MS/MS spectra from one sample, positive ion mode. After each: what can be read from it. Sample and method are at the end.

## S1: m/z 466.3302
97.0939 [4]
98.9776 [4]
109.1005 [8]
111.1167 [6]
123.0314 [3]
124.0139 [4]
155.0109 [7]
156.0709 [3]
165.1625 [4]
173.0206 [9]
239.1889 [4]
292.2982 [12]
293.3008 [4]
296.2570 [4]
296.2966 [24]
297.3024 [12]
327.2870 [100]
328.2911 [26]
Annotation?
Ion C23H49NO6P+, likely [M+H]+ of C23H48NO6P; structure open. Class: Glycerophospholipids. RT 6.9 min.

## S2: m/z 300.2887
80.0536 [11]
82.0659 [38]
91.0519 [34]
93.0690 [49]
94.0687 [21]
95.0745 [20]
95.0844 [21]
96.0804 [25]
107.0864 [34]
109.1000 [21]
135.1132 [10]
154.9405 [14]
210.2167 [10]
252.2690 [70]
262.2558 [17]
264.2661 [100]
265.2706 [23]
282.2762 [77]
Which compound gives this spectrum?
Losses from the precursor: H2O to 282.2762, 2 H2O to 264.2661. Assigned ions: 282.2762 C18H36NO+, 264.2661 C18H34N+, 252.2690 C17H34N+, 93.0690 C7H9+. Tentatively the lipid SPB 18:1;O2 (C18H37NO2, [M+H]+). RT 6.9 min.

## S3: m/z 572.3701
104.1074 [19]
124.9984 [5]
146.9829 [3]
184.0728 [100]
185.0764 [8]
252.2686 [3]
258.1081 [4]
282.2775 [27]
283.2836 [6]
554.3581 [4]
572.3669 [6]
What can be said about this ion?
Tentatively the lipid LPC 22:4 (C30H54NO7P, [M+H]+). RT 6.9 min.

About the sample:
Sample origin: Mus musculus
Acquired on: maXis
Study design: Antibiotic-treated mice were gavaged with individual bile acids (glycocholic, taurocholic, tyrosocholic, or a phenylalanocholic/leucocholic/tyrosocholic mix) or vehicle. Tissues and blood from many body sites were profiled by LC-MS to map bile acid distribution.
Extract: methanol-water (7:3)
Background: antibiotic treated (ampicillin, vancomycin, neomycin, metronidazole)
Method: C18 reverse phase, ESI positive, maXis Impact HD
Health: healthy
Material: jejunum
Treatment: gavage of Tyrosocholic acid
Project: Antibiotic Mice All Tissue
